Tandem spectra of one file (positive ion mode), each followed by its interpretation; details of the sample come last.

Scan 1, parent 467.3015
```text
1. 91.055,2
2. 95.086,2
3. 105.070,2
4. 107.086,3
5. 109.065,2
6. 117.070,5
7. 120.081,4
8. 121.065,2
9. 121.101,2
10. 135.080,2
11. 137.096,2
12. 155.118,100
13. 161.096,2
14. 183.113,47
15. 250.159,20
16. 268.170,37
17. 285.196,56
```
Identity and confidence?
[M+H]+ of C27H38N4O3; best candidate, uncertain: CC(C)C(C(=O)NC(Cc1ccccc1)CC(O)C(N)Cc1ccccc1)N1CCCNC1=O. Likely class: Carboxylic acids and derivatives. Confidence 0.55. Elutes at 6.1 min.
Possible structures for C27H38N4O3 [M+H]+ (probability): 0.55 CC(C)C(C(=O)NC(Cc1ccccc1)CC(O)C(N)Cc1ccccc1)N1CCCNC1=O; 0.45 none of these
Peak formulas, by exact mass: 285.196: C18H25N2O+; 268.170: C18H22NO+; 250.159: C18H20N+; 183.113: C9H15N2O2+; 155.118: C8H15N2O+; 120.081: C8H10N+; 117.070: C9H9+

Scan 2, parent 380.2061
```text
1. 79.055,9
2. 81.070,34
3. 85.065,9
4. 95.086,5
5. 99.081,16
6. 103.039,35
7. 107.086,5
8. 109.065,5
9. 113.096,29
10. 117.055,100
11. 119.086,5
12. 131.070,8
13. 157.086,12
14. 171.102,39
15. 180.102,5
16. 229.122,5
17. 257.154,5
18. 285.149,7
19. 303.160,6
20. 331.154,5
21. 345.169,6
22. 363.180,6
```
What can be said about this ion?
Tentative composition C20H30NO6+. Confidence 0.80. Elutes at 6.8 min.
Peak formulas, by exact mass: 363.180: C20H27O6+ (NH3 lost); 345.169: C20H25O5+ (H2O + NH3 lost); 331.154: C19H23O5+ (CH7NO lost); 303.160: C18H23O4+ (C2H7NO2 lost); 285.149: C18H21O3+ (C2H9NO3 lost); 257.154: C17H21O2+; 229.122: C15H17O2+; 180.102: C10H14NO2+; 171.102: C9H15O3+; 157.086: C8H13O3+; 131.070: C6H11O3+; 119.086: C9H11+; 117.055: C5H9O3+; 113.096: C7H13O+; 109.065: C7H9O+; 107.086: C8H11+; 103.039: C4H7O3+; 99.081: C6H11O+; 95.086: C7H11+; 85.065: C5H9O+; 81.070: C6H9+; 79.055: C6H7+

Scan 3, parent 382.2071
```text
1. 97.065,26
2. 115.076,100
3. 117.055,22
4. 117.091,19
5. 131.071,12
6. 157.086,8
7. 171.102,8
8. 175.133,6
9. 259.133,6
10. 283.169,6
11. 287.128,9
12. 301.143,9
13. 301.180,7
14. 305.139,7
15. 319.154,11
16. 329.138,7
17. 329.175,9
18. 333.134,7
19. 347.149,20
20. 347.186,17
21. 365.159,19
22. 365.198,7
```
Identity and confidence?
Low-mass fragments fit 171.102 C9H15O3+, 157.086 C8H13O3+, 131.071 C6H11O3+, 117.091 C6H13O2+, 117.055 C5H9O3+, 115.076 C6H11O2+, 97.065 C6H9O+. Candidate ion formulas, none certain: C16H32NO9+ (score 0.33, explains 45%). Elutes at 6.5 min.

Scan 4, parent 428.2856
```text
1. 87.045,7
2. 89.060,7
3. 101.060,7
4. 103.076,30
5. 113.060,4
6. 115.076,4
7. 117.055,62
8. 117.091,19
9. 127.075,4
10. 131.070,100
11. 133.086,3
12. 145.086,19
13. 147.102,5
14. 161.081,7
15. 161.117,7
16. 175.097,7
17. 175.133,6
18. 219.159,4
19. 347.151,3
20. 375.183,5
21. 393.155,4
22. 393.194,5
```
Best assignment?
C19H42NO9+; most likely C19H38O9 as [M+NH4]+. No structure assigned. Confidence 0.84. Elutes at 6.2 min.
Possible structures for C19H38O9 [M+NH4]+ (probability): 0.18 COC(=O)CCOCCOCCOCCOCCOCCOCCOC(C)C; 0.14 CCOCCOCCOCCOCCOCCOCCOCCC(=O)OCC; 0.68 none of these
Peak formulas, by exact mass: 175.133: C9H19O3+; 175.097: C8H15O4+; 161.117: C8H17O3+; 161.081: C7H13O4+; 147.102: C7H15O3+; 131.070: C6H11O3+; 127.075: C7H11O2+; 117.091: C6H13O2+; 117.055: C5H9O3+; 115.076: C6H11O2+; 113.060: C6H9O2+; 103.076: C5H11O2+; 101.060: C5H9O2+; 89.060: C4H9O2+; 87.045: C4H7O2+

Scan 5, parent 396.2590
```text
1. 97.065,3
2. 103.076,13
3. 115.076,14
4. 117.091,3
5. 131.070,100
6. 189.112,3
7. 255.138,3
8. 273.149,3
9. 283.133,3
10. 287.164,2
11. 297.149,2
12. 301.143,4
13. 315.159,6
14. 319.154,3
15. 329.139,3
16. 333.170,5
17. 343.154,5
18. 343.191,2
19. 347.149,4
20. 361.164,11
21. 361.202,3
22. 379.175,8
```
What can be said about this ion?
Tentative composition C18H38NO8+. Confidence 0.53. Elutes at 6.5 min.
Peak formulas, by exact mass: 131.070: C6H11O3+; 115.076: C6H11O2+; 103.076: C5H11O2+

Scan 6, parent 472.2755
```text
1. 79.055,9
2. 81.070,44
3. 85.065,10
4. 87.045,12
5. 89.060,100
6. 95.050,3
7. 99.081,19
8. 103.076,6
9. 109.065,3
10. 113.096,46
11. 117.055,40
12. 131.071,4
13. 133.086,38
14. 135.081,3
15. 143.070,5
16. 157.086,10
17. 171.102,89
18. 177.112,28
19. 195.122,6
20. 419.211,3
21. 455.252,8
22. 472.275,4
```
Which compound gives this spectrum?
Tentative composition C20H42NO11+. Confidence 0.52. Elutes at 6.8 min.
Peak formulas, by exact mass: 472.275: C20H42NO11+ precursor; 195.122: C8H19O5+; 177.112: C8H17O4+; 171.102: C9H15O3+; 157.086: C8H13O3+; 143.070: C7H11O3+; 131.071: C6H11O3+; 117.055: C5H9O3+; 113.096: C7H13O+; 103.076: C5H11O2+; 99.081: C6H11O+; 89.060: C4H9O2+; 87.045: C4H7O2+; 85.065: C5H9O+; 81.070: C6H9+; 79.055: C6H7+

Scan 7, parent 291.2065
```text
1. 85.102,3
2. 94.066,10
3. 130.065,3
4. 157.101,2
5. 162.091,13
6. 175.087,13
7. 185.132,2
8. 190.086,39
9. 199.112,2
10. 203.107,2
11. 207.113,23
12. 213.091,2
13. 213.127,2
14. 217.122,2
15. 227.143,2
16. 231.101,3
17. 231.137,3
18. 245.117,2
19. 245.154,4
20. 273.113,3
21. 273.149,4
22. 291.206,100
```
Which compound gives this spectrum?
C17H27N2O2+; most likely C17H26N2O2 as [M+H]+. No structure assigned. Confidence 0.87. Elutes at 6.5 min.
Peak formulas, by exact mass: 291.206: C17H27N2O2+ precursor; 245.154: C16H21O2+ (CH6N2 lost); 231.137: C15H19O2+ (C2H8N2 lost); 227.143: C16H19O+ (CH8N2O lost); 217.122: C14H17O2+ (C3H10N2 lost); 213.127: C15H17O+ (C2H10N2O lost); 207.113: C11H15N2O2+ (C6H12 lost); 203.107: C13H15O2+ (C4H12N2 lost); 199.112: C14H15O+ (C3H12N2O lost); 190.086: C11H12NO2+; 185.132: C14H17+; 175.087: C10H11N2O+; 162.091: C10H12NO+; 157.101: C12H13+; 130.065: C9H8N+; 94.066: C6H8N+; 85.102: C6H13+

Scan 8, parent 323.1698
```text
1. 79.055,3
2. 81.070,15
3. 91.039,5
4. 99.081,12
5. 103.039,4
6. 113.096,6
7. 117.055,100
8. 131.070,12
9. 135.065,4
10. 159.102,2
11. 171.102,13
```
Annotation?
Tentative composition C14H27O8+. Confidence 0.64. Elutes at 6.1 min.
Peak formulas, by exact mass: 171.102: C9H15O3+; 131.070: C6H11O3+; 117.055: C5H9O3+; 113.096: C7H13O+; 103.039: C4H7O3+; 99.081: C6H11O+; 91.039: C3H7O3+; 81.070: C6H9+

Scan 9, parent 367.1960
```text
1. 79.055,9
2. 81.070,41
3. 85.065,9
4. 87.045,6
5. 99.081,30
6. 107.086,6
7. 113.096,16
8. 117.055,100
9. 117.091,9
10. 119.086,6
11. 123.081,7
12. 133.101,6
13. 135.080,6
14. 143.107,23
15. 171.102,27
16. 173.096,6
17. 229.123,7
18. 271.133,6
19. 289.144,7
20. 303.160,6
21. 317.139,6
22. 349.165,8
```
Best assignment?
C16H31O9+; most likely C16H30O9 as [M+H]+. No structure assigned. Confidence 0.80. Elutes at 6.5 min.
Peak formulas, by exact mass: 173.096: C12H13O+; 171.102: C9H15O3+; 143.107: C8H15O2+; 123.081: C8H11O+; 119.086: C9H11+; 117.091: C6H13O2+; 117.055: C5H9O3+; 113.096: C7H13O+; 107.086: C8H11+; 99.081: C6H11O+; 87.045: C4H7O2+; 85.065: C5H9O+; 81.070: C6H9+; 79.055: C6H7+

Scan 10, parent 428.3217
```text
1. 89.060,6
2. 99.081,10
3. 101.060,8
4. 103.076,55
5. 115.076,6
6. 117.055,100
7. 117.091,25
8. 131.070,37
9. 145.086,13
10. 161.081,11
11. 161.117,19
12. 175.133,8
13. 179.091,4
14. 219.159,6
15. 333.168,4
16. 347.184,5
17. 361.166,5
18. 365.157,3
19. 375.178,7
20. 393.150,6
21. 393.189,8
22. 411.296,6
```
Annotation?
C20H46NO8+; most likely C20H42O8 as [M+NH4]+. No structure assigned. Confidence 0.80. Elutes at 6.4 min.
Peak formulas, by exact mass: 411.296: C20H43O8+ (NH3 lost); 219.159: C11H23O4+; 175.133: C9H19O3+; 161.117: C8H17O3+; 161.081: C7H13O4+; 131.070: C6H11O3+; 117.091: C6H13O2+; 117.055: C5H9O3+; 115.076: C6H11O2+; 103.076: C5H11O2+; 101.060: C5H9O2+; 99.081: C6H11O+; 89.060: C4H9O2+

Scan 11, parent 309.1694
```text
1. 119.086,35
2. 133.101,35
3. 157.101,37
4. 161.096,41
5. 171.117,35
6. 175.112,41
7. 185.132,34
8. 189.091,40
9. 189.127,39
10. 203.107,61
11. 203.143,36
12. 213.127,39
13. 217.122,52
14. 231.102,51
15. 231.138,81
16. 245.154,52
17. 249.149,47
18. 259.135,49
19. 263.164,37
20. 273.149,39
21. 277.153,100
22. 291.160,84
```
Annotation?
Mass differences fit H2O to 291.160, 2 H2O to 273.149, C2H4O2 to 249.149, CH2O2 + H2O to 245.154. Low-mass fragments fit 171.117 C13H15+, 157.101 C12H13+, 119.086 C9H11+. Elutes at 6.9 min.

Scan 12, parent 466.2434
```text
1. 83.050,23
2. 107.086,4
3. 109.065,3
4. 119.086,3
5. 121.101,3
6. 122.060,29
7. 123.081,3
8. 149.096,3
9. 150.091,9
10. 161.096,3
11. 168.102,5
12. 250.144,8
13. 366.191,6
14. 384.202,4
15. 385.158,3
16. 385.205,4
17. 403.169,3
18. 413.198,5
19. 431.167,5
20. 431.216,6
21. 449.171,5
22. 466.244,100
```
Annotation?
Tentative composition C24H36NO8+. Confidence 0.80. Elutes at 6.6 min.
Peak formulas, by exact mass: 466.244: C24H36NO8+ precursor; 384.202: C19H30NO7+ (C5H6O lost); 366.191: C19H28NO6+; 250.144: C14H20NO3+; 168.102: C9H14NO2+; 161.096: C11H13O+; 150.091: C9H12NO+; 149.096: C10H13O+; 123.081: C8H11O+; 122.060: C7H8NO+; 119.086: C9H11+; 109.065: C7H9O+; 107.086: C8H11+; 83.050: C5H7O+

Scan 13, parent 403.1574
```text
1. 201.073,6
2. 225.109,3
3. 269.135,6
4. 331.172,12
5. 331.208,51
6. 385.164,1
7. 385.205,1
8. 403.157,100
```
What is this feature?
Tentative composition C16H28NaO10+. Another ion of the same compound would help confirm this. Elutes at 6.3 min.

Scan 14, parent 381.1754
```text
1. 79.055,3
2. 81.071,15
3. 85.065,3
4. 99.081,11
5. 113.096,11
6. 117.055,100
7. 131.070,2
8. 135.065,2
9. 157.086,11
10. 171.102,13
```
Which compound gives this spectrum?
C16H29O10+; most likely C16H28O10 as [M+H]+. No structure assigned. Confidence 0.90. Elutes at 6.6 min.
Peak formulas, by exact mass: 171.102: C9H15O3+; 157.086: C8H13O3+; 117.055: C5H9O3+; 113.096: C7H13O+; 99.081: C6H11O+; 81.071: C6H9+

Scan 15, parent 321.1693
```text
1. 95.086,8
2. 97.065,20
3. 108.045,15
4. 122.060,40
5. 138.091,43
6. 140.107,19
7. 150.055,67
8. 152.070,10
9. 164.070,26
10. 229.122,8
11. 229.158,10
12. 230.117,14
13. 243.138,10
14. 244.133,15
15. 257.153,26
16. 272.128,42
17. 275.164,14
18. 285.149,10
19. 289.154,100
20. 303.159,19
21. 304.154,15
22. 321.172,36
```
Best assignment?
Ion formula C18H25O5+; adduct and structure open. A better scan would help confirm this. Much of the strong signal is not assigned to this ion. Elutes at 6.7 min.

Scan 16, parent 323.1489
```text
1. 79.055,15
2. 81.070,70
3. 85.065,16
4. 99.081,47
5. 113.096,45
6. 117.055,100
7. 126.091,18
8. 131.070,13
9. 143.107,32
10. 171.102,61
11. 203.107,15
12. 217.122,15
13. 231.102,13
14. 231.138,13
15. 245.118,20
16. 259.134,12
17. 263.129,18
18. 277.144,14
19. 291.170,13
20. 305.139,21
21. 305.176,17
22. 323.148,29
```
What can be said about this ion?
C17H23O6+; most likely C17H22O6 as [M+H]+. No structure assigned. Confidence 0.84. Elutes at 6.4 min.
Peak formulas, by exact mass: 323.148: C17H23O6+ precursor; 305.139: C17H21O5+ (H2O lost); 277.144: C16H21O4+ (CH2O2 lost); 263.129: C15H19O4+ (C2H4O2 lost); 259.134: C16H19O3+ (CH2O2 + H2O lost); 245.118: C15H17O3+ (C2H6O3 lost); 231.138: C15H19O2+ (C2H4O4 lost); 231.102: C14H15O3+ (C3H8O3 lost); 217.122: C14H17O2+; 203.107: C13H15O2+; 171.102: C9H15O3+; 143.107: C8H15O2+; 131.070: C6H11O3+; 117.055: C5H9O3+; 113.096: C7H13O+; 99.081: C6H11O+; 85.065: C5H9O+; 81.070: C6H9+; 79.055: C6H7+

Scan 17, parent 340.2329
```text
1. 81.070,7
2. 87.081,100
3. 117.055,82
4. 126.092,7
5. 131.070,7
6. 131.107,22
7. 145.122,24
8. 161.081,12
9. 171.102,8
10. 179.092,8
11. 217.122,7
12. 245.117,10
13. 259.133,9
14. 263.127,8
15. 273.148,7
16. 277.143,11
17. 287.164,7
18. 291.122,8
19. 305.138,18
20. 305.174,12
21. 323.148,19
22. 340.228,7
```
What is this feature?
Low-mass fragments fit 145.122 C8H17O2+, 131.107 C7H15O2+, 131.070 C6H11O3+, 126.092 C7H12NO+, 117.055 C5H9O3+. Elutes at 6.6 min.

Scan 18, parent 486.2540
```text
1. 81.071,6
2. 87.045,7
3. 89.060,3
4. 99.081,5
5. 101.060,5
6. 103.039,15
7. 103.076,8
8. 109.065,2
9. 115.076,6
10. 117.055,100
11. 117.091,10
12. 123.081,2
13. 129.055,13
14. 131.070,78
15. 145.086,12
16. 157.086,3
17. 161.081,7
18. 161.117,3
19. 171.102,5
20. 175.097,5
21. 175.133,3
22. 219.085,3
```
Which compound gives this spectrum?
C20H40NO12+; most likely C20H36O12 as [M+NH4]+. No structure assigned. Confidence 0.88. Elutes at 6.9 min.
Peak formulas, by exact mass: 175.097: C8H15O4+; 171.102: C9H15O3+; 161.081: C7H13O4+; 131.070: C6H11O3+; 129.055: C6H9O3+; 117.091: C6H13O2+; 117.055: C5H9O3+; 115.076: C6H11O2+; 103.076: C5H11O2+; 103.039: C4H7O3+; 101.060: C5H9O2+; 99.081: C6H11O+; 87.045: C4H7O2+; 81.071: C6H9+

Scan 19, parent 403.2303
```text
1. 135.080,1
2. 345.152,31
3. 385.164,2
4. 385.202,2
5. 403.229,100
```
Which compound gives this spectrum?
C18H36NaO8+; most likely C18H36O8 as [M+Na]+. No structure assigned. A better scan would help confirm this. Confidence 0.89. Elutes at 6.9 min.
Possible structures for C18H36O8 [M+Na]+ (probability): 0.17 CCC(C)COCCOCCOCCOCCOCCOCCC(=O)O; 0.15 CC(O)COC(C)COC(C)COC(C)COC(C)COCCC(=O)O; 0.04 CCCCCOCCOCCOCCOCCOCCOCCC(=O)O; 0.64 none of these
Peak formulas, by exact mass: 403.229: C18H36NaO8+ precursor; 345.152: C14H26NaO8+ (C4H10 lost)

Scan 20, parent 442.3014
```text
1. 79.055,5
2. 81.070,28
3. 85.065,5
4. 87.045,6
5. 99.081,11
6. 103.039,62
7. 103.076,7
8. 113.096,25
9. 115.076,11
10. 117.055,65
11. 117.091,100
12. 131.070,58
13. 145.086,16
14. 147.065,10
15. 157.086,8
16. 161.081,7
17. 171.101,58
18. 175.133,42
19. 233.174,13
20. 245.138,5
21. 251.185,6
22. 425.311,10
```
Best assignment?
C20H44NO9+; most likely C20H40O9 as [M+NH4]+. No structure assigned. A better scan would help confirm this. Confidence 0.88. Elutes at 6.9 min.
Peak formulas, by exact mass: 251.185: C12H27O5+; 233.174: C12H25O4+; 175.133: C9H19O3+; 171.101: C9H15O3+; 161.081: C7H13O4+; 157.086: C8H13O3+; 147.065: C6H11O4+; 131.070: C6H11O3+; 117.091: C6H13O2+; 117.055: C5H9O3+; 115.076: C6H11O2+; 113.096: C7H13O+; 103.076: C5H11O2+; 103.039: C4H7O3+; 99.081: C6H11O+; 87.045: C4H7O2+; 85.065: C5H9O+; 81.070: C6H9+; 79.055: C6H7+

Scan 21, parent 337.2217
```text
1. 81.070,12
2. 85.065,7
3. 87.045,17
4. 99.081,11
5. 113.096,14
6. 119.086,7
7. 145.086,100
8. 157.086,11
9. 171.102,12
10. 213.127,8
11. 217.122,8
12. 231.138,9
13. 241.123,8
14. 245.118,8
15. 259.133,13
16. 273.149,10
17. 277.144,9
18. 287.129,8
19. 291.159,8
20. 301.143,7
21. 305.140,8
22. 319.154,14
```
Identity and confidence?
Tentative composition C16H33O7+. Another ion of the same compound would help confirm this. Confidence 0.81. Elutes at 6.8 min.
Peak formulas, by exact mass: 171.102: C9H15O3+; 157.086: C8H13O3+; 119.086: C9H11+; 113.096: C7H13O+; 99.081: C6H11O+; 87.045: C4H7O2+; 85.065: C5H9O+; 81.070: C6H9+

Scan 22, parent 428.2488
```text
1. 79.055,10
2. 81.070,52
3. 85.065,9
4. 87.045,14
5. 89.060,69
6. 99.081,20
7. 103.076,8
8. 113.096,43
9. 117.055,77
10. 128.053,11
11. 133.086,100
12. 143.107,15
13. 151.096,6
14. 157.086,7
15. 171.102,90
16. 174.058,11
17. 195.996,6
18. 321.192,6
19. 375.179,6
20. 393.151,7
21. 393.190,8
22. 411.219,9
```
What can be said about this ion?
Tentative composition C18H38NO10+. Confidence 0.56. Elutes at 6.7 min.
Peak formulas, by exact mass: 321.192: C15H29O7+; 171.102: C9H15O3+; 157.086: C8H13O3+; 151.096: C6H15O4+; 143.107: C8H15O2+; 117.055: C5H9O3+; 113.096: C7H13O+; 103.076: C5H11O2+; 99.081: C6H11O+; 89.060: C4H9O2+; 87.045: C4H7O2+; 85.065: C5H9O+; 81.070: C6H9+; 79.055: C6H7+

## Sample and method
Source given for the study: environmental samples
Instrument: Q Exactive
Preparation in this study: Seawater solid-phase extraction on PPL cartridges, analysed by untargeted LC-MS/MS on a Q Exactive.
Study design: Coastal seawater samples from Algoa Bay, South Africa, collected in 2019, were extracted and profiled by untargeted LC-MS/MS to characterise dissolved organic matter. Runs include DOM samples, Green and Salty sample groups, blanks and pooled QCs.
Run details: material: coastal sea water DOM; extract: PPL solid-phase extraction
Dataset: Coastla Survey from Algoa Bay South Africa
